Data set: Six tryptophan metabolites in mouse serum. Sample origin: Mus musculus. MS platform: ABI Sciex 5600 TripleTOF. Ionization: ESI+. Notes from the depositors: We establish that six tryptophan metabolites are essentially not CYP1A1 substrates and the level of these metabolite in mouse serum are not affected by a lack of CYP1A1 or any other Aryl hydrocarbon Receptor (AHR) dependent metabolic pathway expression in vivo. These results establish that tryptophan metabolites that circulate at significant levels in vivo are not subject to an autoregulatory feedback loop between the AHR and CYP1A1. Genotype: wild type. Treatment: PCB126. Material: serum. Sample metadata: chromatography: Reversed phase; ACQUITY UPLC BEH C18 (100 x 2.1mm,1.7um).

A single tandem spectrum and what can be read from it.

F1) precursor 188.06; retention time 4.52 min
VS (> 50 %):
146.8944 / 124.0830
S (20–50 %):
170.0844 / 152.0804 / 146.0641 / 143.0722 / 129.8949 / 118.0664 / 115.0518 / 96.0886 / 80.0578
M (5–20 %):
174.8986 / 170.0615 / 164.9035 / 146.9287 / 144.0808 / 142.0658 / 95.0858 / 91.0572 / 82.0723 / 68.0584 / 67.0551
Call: Reads as inorganic or metal-containing ion. A better scan would help confirm this.
